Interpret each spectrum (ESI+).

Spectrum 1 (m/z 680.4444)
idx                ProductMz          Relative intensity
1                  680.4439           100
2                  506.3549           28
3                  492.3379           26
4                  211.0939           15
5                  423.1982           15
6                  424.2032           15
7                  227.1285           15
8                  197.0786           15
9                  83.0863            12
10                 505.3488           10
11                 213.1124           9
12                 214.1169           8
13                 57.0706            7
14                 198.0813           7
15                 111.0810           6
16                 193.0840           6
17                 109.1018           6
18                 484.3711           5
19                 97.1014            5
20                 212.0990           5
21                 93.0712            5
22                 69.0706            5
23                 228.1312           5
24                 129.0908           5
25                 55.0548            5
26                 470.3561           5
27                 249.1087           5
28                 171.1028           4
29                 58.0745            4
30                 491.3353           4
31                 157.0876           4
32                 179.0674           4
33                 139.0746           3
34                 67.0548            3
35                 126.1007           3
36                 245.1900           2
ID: Fragments with one fitting formula: 171.1028 C9H15O3+, 111.0810 C7H11O+, 109.1018 C8H13+, 97.1014 C7H13+, 83.0863 C6H11+, 69.0706 C5H9+, 67.0548 C5H7+, 57.0706 C4H9+, 55.0548 C4H7+. Retention 8.1 min.

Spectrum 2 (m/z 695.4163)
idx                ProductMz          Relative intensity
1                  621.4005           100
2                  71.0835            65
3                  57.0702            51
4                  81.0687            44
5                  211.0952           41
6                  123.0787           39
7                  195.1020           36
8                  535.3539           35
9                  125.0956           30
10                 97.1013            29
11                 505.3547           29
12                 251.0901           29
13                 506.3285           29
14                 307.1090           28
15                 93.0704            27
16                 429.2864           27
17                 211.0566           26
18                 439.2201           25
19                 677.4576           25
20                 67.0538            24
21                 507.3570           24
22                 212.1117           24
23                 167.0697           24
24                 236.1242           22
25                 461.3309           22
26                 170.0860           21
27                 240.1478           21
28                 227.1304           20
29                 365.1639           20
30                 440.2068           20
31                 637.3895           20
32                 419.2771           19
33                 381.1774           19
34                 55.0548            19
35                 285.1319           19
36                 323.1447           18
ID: Best ion formula, uncertain: C36H64KO10+. Another ion of the same compound would help confirm this. Retention 8.2 min.

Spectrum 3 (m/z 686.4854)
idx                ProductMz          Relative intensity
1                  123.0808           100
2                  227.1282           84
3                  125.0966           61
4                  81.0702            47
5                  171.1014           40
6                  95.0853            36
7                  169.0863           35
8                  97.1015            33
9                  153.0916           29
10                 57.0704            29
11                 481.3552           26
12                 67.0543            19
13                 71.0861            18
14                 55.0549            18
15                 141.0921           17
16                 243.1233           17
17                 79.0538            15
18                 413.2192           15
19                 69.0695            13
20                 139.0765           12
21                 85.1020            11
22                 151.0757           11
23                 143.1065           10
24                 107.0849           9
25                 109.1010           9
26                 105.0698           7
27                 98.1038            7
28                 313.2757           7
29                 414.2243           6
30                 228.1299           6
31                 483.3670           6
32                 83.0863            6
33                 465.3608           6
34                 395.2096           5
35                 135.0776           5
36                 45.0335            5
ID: Best ion formula, uncertain: C37H68NO10+. Retention 8.2 min.
Peak formulas, by exact mass: 45.0335: C2H5O+ | 55.0549: C4H7+ | 57.0704: C4H9+ | 67.0543: C5H7+ | 69.0695: C5H9+ | 71.0861: C5H11+ | 79.0538: C6H7+ | 81.0702: C6H9+ | 83.0863: C6H11+ | 85.1020: C6H13+ | 95.0853: C7H11+ | 97.1015: C7H13+ | 105.0698: C8H9+ | 107.0849: C8H11+ | 109.1010: C8H13+ | 123.0808: C8H11O+ | 125.0966: C8H13O+ | 139.0765: C8H11O2+ | 141.0921: C8H13O2+ | 143.1065: C8H15O2+ | 151.0757: C9H11O2+ | 153.0916: C9H13O2+ | 169.0863: C9H13O3+ | 171.1014: C9H15O3+ | 227.1282: C12H19O4+ | 243.1233: C12H19O5+ | 313.2757: C19H37O3+ | 413.2192: C21H33O8+ | 465.3608: C28H49O5+ | 481.3552: C28H49O6+ | 483.3670: C28H51O6+

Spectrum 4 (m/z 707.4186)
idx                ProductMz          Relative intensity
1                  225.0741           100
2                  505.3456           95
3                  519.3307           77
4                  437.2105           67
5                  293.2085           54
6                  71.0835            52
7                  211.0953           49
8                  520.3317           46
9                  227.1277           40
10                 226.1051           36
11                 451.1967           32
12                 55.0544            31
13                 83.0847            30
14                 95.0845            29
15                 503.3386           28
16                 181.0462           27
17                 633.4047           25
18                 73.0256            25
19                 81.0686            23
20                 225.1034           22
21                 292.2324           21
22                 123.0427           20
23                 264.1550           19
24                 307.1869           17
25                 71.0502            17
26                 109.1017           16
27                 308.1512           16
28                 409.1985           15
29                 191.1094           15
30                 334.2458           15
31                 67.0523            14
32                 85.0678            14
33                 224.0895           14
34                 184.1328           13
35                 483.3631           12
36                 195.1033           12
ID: Best ion formula, uncertain: C37H64KO10+. Another ion of the same compound would help confirm this. Retention 8.3 min.

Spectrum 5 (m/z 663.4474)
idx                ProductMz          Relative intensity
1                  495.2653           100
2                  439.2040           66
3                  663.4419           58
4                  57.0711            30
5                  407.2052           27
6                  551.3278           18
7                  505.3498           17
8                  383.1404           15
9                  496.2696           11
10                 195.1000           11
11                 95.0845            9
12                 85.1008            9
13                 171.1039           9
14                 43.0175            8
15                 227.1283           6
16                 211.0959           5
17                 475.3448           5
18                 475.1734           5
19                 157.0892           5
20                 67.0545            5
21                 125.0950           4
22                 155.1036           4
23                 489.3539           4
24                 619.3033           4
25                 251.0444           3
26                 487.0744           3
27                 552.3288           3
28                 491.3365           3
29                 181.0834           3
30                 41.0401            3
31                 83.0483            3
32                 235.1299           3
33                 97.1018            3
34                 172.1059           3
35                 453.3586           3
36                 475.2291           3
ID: Fragments with one fitting formula: 85.1008 C6H13+, 43.0175 C2H3O+. Retention 8.5 min.

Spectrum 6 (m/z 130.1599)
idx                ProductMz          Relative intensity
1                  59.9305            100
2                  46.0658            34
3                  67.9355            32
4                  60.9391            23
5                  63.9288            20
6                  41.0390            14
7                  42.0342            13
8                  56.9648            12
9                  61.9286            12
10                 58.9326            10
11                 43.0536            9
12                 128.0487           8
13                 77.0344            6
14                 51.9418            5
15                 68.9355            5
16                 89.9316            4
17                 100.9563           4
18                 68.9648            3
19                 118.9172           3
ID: Best ion formula, uncertain: C8H20N+. Much of the strong signal is not assigned to this ion. Retention 9.5 min.

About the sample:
Study design: Pooled quality control sample made from 199 apple fruit samples was analysed by data-dependent iterative MS/MS to support metabolite annotation. Runs differ only in collision energy (20 eV or 40 eV) with five injections each.
Run details: run type: pooled QC; method: positive ESI, C18, iterative data-dependent MS/MS, collision energy 40 eV
Dataset: Apple Fruit Methanolic Extraction of Metabolites - Data Dependent LC-MSMS
Tags: apple, methanol, fruit, food, metabolomics
